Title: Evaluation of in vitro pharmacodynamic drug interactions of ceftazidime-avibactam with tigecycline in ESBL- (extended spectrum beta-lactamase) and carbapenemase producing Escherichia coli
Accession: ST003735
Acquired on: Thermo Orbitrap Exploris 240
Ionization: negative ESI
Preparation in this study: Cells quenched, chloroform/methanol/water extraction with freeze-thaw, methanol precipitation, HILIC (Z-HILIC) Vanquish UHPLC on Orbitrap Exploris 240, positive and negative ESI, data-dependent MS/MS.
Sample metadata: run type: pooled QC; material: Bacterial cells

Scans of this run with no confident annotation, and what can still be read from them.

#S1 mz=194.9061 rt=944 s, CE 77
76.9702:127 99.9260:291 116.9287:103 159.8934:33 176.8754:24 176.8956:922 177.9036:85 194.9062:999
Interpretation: Reads as inorganic or metal-containing ion. Estimated probability 0.80.

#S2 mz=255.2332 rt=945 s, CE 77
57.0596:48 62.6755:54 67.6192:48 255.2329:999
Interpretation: Composition C16H31O2-; not identified further. This scan alone may not settle the call.

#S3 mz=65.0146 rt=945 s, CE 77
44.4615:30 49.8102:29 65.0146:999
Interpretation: Composition C3HN2-; not identified further. This scan alone may not settle the call.

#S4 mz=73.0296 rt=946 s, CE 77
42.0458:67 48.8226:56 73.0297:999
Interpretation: Composition C3H5O2-; not identified further. This scan alone may not settle the call.

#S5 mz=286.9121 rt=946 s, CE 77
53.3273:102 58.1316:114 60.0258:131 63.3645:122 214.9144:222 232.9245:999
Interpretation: Reads as inorganic or metal-containing ion. This scan alone may not settle the call. Estimated probability 0.78.

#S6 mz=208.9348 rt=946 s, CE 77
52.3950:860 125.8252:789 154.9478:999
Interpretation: Ion formula probably C5H3Cl2N2OS-. This scan alone may not settle the call. Much of the strong signal is not assigned to this ion.

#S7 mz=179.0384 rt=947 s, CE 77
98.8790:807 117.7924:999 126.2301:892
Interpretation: Reads as inorganic or metal-containing ion. This scan alone may not settle the call. Estimated probability 0.78.

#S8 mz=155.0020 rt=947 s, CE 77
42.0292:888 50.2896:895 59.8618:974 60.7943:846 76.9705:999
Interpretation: Ion formula probably C3H7O5S-. This scan alone may not settle the call.

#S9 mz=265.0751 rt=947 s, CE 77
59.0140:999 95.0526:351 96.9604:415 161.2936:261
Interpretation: Ion formula probably C10H17O6S-. Estimated probability 0.81.
Assigned peaks: 96.9604 = HO4S- | 59.0140 = C2H3O2-

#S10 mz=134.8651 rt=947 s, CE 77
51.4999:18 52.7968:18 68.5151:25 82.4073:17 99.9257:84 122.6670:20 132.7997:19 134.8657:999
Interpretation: Reads as inorganic or metal-containing ion. This scan alone may not settle the call. Estimated probability 0.71. The spectrum may be mixed.

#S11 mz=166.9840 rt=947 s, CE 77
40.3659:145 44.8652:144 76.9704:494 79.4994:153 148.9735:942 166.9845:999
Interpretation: Reads as inorganic or metal-containing ion. Estimated probability 0.80.

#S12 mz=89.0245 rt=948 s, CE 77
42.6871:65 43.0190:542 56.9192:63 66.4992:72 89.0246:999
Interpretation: Composition C3H5O3-; not identified further. This scan alone may not settle the call. Estimated probability 0.98.
Assigned peaks: 89.0246 = precursor | 43.0190 = C2H3O-

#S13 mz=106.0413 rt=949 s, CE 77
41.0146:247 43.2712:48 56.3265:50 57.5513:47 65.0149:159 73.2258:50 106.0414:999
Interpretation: C5H4N3-; most likely C5H5N3 as [M-H]-. No structure assigned. Estimated probability 0.89.
Ranked candidates for C5H5N3 [M-H]-: 0.10 5-ethynyl-1H-imidazol-2-amine, C#Cc1cnc(N)[nH]1 | 0.04 CC(CC#N)=NC#N (in silico) | 0.86 none of these
Assigned peaks: 106.0414 = precursor | 65.0149 = C3HN2-

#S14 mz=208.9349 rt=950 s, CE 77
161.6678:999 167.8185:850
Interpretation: Ion formula probably C5H3Cl2N2OS-. This scan alone may not settle the call. Much of the strong signal is not assigned to this ion.

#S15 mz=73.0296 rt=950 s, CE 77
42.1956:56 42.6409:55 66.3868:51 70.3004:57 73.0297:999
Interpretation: Composition C3H5O2-; not identified further. This scan alone may not settle the call.

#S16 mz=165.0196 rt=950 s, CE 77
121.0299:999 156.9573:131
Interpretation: C8H5O4-; most likely C8H6O4 as [M-H]-. No structure assigned. This scan alone may not settle the call. Estimated probability 0.91.
Assigned peaks: 121.0299 = C7H5O2-

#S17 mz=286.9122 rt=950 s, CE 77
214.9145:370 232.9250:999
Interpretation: Reads as inorganic or metal-containing ion. This scan alone may not settle the call. Estimated probability 0.78.

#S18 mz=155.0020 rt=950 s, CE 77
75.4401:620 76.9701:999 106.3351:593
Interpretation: Ion formula probably C3H7O5S-. This scan alone may not settle the call.

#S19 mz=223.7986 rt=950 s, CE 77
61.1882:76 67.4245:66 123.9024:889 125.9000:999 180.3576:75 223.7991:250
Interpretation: Reads as inorganic or metal-containing ion. This scan alone may not settle the call. Estimated probability 0.78.

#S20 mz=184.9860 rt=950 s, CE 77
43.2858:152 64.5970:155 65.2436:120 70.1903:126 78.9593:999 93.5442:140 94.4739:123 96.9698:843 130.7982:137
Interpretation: Tentatively 3-phosphoglyceric acid, O=C(O)C(O)COP(=O)(O)O (C3H7O7P, [M-H]-). Estimated probability 0.59.
Ranked candidates for C3H7O7P [M-H]-: 0.59 3-phosphoglyceric acid, O=C(O)C(O)COP(=O)(O)O | 0.22 2-phosphoglyceric acid, O=C(O)C(CO)OP(=O)(O)O | 0.03 phosphono 2,3-dihydroxypropanoate, O=C(OP(=O)(O)O)C(O)CO | 0.16 none of these
Assigned peaks: 96.9698 = H2O4P- | 78.9593 = O3P-

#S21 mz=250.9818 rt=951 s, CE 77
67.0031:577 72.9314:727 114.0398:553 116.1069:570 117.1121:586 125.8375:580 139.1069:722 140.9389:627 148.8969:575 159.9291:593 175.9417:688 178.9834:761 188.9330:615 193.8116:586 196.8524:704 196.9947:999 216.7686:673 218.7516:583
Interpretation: Reads as inorganic or metal-containing ion. Estimated probability 0.65.

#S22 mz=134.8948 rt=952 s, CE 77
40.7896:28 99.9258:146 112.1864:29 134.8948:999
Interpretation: Reads as inorganic or metal-containing ion. This scan alone may not settle the call. Estimated probability 0.78. The spectrum may be mixed.

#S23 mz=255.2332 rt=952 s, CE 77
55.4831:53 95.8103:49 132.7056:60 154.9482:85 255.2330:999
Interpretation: Ion formula probably C16H31O2-. This scan alone may not settle the call.

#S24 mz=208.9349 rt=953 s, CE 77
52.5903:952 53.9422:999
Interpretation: Ion formula probably C5H3Cl2N2OS-. This scan alone may not settle the call. Much of the strong signal is not assigned to this ion.

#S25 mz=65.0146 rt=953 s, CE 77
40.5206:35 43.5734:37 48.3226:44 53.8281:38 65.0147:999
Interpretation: Composition C3HN2-; not identified further. This scan alone may not settle the call.
